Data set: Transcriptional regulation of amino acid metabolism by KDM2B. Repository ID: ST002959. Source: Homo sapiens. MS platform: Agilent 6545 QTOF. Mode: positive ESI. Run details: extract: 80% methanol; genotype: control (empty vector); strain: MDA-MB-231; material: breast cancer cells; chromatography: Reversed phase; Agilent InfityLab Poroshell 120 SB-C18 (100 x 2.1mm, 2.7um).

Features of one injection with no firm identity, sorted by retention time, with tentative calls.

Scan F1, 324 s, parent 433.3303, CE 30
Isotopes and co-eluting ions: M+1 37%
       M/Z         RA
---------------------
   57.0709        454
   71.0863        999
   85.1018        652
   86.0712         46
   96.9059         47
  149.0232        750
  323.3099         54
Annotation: Likely formula C27H44O4 ([M+H]+, ion C27H45O4+). Class: Benzene and substituted derivatives. Confidence 0.92.
Assigned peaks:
57.0709 C4H9+
71.0863 C5H11+
85.1018 C6H13+
149.0232 C8H5O3+
Candidates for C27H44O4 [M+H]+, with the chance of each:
CC(C)CCCCCCCOC(=O)c1ccccc1C(=O)OCCCCCCC(C)C: 0.14
2-O-decyl 1-O-nonyl benzene-1,2-dicarboxylate, CCCCCCCCCCOC(=O)c1ccccc1C(=O)OCCCCCCCCC: 0.09
something else: 0.77

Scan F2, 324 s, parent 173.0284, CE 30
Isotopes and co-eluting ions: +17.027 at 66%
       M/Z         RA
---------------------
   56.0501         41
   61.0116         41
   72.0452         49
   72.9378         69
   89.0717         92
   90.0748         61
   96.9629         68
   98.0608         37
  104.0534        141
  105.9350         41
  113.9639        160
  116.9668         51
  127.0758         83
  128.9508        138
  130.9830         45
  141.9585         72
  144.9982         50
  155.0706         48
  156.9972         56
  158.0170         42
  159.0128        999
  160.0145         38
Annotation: Likely inorganic or metal-containing ion. Confidence 0.80.

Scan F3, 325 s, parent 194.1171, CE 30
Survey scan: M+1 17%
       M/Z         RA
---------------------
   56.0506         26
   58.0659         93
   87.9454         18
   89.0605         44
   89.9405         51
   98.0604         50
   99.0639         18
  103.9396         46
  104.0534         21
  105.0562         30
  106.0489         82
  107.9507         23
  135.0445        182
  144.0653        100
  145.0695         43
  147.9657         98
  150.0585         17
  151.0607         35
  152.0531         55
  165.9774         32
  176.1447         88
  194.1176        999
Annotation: Ion formula C11H16NO2+; adduct and structure open.

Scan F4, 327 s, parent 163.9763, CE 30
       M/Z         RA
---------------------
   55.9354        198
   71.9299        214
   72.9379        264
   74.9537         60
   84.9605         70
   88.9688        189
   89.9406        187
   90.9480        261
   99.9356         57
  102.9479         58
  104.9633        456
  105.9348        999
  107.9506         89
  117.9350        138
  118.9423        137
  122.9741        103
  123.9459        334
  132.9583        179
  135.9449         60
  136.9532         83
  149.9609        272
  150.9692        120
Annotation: Likely inorganic or metal-containing ion. Confidence 0.80.

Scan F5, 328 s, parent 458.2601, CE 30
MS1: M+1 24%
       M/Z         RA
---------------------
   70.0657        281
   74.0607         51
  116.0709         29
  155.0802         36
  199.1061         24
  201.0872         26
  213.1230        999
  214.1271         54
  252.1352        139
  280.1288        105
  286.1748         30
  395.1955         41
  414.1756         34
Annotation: Best ion formula, uncertain: C20H36N5O7+. Confidence 0.53.
Assigned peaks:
70.0657 C4H8N+
74.0607 C3H8NO+
213.1230 C8H15N5O2+•
252.1352 C12H18N3O3+

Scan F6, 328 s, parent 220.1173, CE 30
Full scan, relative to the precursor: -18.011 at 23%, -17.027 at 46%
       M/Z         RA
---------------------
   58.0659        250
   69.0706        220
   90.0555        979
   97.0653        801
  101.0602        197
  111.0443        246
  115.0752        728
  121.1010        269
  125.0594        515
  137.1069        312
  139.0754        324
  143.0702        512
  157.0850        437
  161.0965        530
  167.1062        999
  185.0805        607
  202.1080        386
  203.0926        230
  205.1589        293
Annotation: Ion formula C9H18NO5+; adduct and structure open. Confidence 0.99.
Assigned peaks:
69.0706 C5H9+ (C4H9NO5 lost)
97.0653 C6H9O+ (C3H9NO4 lost)
101.0602 C5H9O2+ (C4H9NO3 lost)
111.0443 C6H7O2+ (C3H11NO3 lost)
115.0752 C6H11O2+ (C3H7NO3 lost)
125.0594 C7H9O2+ (C2H9NO3 lost)
139.0754 C8H11O2+ (CH7NO3 lost)
143.0702 C7H11O3+ (C2H7NO2 lost)
185.0805 C9H13O4+ (H2O + NH3 lost)
202.1080 C9H16NO4+ (H2O lost)
203.0926 C9H15O5+ (NH3 lost)

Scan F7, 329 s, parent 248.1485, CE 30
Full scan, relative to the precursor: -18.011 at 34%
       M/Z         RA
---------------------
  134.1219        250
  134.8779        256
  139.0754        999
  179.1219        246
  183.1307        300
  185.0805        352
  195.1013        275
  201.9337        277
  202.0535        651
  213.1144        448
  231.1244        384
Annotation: Best ion formula, uncertain: C11H22NO5+.

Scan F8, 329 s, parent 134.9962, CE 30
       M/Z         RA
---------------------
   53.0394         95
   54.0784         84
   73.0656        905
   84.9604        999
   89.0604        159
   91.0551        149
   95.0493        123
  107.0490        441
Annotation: Unknown. The spectrum may be mixed.

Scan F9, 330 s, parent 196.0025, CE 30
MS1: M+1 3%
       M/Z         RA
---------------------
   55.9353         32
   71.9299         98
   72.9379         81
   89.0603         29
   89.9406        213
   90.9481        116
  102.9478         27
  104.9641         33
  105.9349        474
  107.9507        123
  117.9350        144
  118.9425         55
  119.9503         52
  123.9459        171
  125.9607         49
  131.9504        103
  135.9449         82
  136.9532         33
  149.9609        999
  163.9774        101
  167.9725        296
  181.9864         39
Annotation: Likely inorganic or metal-containing ion. Confidence 0.80.

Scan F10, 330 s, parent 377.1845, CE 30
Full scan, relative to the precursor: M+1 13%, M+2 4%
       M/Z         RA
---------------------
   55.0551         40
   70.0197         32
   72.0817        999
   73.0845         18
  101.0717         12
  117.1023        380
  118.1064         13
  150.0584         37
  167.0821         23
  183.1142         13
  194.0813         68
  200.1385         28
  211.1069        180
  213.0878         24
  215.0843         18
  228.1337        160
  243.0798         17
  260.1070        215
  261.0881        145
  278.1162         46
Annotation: Tentatively Val-Gln-Met, CSCCC(NC(=O)C(CCC(N)=O)NC(=O)C(N)C(C)C)C(=O)O or a related isomer (C15H28N4O5S, [M+H]+). Confidence 0.53.
Assigned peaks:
55.0551 C4H7+
72.0817 C4H10N+
117.1023 C5H13N2O+
194.0813 C10H12NO3+ (C5H17N3O2S lost)
260.1070 C10H18N3O3S+ (C5H11NO2 lost)
Candidates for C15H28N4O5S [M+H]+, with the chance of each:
Val-Gln-Met, CSCCC(NC(=O)C(CCC(N)=O)NC(=O)C(N)C(C)C)C(=O)O: 0.53
something else: 0.47

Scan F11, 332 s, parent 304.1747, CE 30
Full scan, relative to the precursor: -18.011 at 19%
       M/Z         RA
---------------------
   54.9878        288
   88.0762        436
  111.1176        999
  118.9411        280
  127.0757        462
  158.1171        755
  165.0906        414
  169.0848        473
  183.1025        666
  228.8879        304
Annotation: Ion formula C14H26NO6+; adduct and structure open. This scan alone may not settle the call. Confidence 0.93.
Assigned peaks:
111.1176 C8H15+ (C6H11NO6 lost)
127.0757 C7H11O2+ (C7H15NO4 lost)
158.1171 C8H16NO2+ (C6H10O4 lost)
165.0906 C10H13O2+ (C4H13NO4 lost)
183.1025 C10H15O3+ (C4H11NO3 lost)

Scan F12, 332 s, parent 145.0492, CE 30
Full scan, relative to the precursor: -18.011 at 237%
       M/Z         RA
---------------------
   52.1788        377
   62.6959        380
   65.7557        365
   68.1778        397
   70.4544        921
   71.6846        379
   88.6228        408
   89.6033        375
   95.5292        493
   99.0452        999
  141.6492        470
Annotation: Ion formula C6H9O4+; adduct and structure open. This scan alone may not settle the call. Some main peaks are unassigned, so the spectrum may be mixed.

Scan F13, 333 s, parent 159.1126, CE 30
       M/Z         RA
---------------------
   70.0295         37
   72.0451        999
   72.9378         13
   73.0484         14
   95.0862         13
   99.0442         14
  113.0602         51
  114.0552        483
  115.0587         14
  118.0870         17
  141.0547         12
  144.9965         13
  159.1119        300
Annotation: Tentatively N,N-dimethylmorpholine-4-carboxamide, CN(C)C(=O)N1CCOCC1 or a related isomer (C7H14N2O2, [M+H]+). Confidence 0.51.
Assigned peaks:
72.0451 C3H6NO+ (C4H9NO lost)
113.0602 C6H9O2+ (CH6N2 lost)
114.0552 C5H8NO2+ (C2H7N lost)
159.1119 C7H15N2O2+ precursor
Candidates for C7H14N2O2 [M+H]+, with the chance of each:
N,N-dimethylmorpholine-4-carboxamide, CN(C)C(=O)N1CCOCC1: 0.39
something else: 0.61

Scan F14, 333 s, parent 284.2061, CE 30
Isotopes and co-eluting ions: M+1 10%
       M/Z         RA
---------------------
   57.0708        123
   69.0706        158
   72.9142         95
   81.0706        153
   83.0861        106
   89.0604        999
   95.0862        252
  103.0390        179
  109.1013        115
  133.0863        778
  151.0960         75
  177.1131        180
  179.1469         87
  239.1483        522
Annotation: Likely formula C12H26O6 ([M+NH4]+, ion C12H30NO6+). Confidence 0.72.
Assigned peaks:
57.0708 C4H9+
69.0706 C5H9+
81.0706 C6H9+
83.0861 C6H11+
89.0604 C4H9O2+ (C8H21NO4 lost)
95.0862 C7H11+ (C5H19NO6 lost)
103.0390 C4H7O3+ (C8H23NO3 lost)
109.1013 C8H13+ (C4H17NO6 lost)
133.0863 C6H13O3+ (C6H17NO3 lost)
151.0960 C6H15O4+ (C6H15NO2 lost)

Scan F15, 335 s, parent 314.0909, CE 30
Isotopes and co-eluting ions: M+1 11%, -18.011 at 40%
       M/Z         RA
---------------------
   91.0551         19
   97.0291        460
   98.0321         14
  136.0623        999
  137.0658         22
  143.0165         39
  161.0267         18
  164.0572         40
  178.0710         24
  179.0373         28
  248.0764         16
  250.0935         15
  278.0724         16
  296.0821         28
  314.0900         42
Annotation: Likely formula C11H15N5O4S ([M+H]+, ion C11H16N5O4S+). Class: 5'-deoxyribonucleosides. Confidence 0.99.
Assigned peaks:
97.0291 C5H5O2+
136.0623 C5H6N5+ (C6H10O4S lost)
314.0900 C11H16N5O4S+ precursor
Candidates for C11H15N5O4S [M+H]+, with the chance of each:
5'-Deoxy-5'-(methylsulfinyl)adenosine, C[S+]([O-])CC1OC(n2cnc3c(N)ncnc32)C(O)C1O: 0.30
something else: 0.70

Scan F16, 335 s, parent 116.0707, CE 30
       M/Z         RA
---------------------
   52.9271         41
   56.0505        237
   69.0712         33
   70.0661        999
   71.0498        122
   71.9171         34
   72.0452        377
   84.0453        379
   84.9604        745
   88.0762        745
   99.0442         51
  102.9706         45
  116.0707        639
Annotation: Likely formula C5H9NO2 ([M+H]+, ion C5H10NO2+). Confidence 0.77.
Assigned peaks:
56.0505 C3H6N+ (C2H4O2 lost)
70.0661 C4H8N+ (CH2O2 lost)
71.0498 C4H7O+ (CH3NO lost)
72.0452 C3H6NO+ (C2H4O lost)
84.0453 C4H6NO+ (CH4O lost)
88.0762 C4H10NO+ (CO lost)
99.0442 C5H7O2+ (NH3 lost)
116.0707 C5H10NO2+ precursor

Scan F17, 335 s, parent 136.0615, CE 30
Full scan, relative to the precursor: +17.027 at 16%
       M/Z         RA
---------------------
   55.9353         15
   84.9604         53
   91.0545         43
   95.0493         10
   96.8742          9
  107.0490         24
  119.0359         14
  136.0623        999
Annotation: Best ion formula, uncertain: C5H6N5+.

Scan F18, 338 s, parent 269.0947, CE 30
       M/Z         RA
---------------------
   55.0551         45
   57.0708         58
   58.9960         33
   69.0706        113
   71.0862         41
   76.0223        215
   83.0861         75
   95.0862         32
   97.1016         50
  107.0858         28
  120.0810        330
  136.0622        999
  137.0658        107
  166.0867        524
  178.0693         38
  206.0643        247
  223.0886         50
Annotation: Ion formula C12H17N2O3S+; adduct and structure open. Class: Carboxylic acids and derivatives. Confidence 1.00.
Assigned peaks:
55.0551 C4H7+
57.0708 C4H9+
69.0706 C5H9+
71.0862 C5H11+ (C7H6N2O3S lost)
76.0223 C2H6NS+ (C10H11NO3 lost)
83.0861 C6H11+ (C6H6N2O3S lost)
97.1016 C7H13+ (C5H4N2O3S lost)
120.0810 C8H10N+ (C4H7NO3S lost)
166.0867 C9H12NO2+ (C3H5NOS lost)
206.0643 C11H12NOS+ (CH5NO2 lost)

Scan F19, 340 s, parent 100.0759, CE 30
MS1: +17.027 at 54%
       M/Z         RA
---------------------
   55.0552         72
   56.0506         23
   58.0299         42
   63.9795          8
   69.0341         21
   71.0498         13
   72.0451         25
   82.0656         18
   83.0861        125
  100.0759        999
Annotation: Best ion formula, uncertain: C5H10NO+. Confidence 0.85.
Assigned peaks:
55.0552 C4H7+ (CH3NO lost)
56.0506 C3H6N+ (C2H4O lost)
58.0299 C2H4NO+ (C3H6 lost)
69.0341 C4H5O+ (CH5N lost)
71.0498 C4H7O+ (CH3N lost)
72.0451 C3H6NO+ (C2H4 lost)
82.0656 C5H8N+ (H2O lost)
100.0759 C5H10NO+ precursor

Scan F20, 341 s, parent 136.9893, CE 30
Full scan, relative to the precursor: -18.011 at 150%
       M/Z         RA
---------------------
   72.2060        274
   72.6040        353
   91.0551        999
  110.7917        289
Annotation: Likely iron adduct ion: FeC2H9O3+. This scan alone may not settle the call. Confidence 0.93.

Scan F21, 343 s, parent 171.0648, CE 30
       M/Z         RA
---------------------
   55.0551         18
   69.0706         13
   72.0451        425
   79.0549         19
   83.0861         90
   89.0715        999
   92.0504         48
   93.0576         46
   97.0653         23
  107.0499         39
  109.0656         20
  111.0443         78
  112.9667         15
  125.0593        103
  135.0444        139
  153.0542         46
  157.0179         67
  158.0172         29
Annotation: Likely formula C8H10O4 ([M+H]+, ion C8H11O4+).

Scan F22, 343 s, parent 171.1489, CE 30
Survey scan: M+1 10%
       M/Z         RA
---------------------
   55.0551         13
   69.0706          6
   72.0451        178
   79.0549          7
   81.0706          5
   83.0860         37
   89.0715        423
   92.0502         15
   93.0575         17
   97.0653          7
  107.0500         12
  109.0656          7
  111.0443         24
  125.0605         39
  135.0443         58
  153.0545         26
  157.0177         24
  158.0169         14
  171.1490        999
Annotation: [M+H]+ of C9H18N2O; best candidate, uncertain: 3-Cyclohexyl-1,1-dimethylurea, CN(C)C(=O)NC1CCCCC1. Confidence 0.64.
Assigned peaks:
72.0451 C3H6NO+ (C6H13N lost)
83.0860 C6H11+ (C3H8N2O lost)
89.0715 C3H9N2O+ (C6H10 lost)
171.1490 C9H19N2O+ precursor
Candidates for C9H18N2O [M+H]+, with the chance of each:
3-Cyclohexyl-1,1-dimethylurea, CN(C)C(=O)NC1CCCCC1: 0.64
something else: 0.36
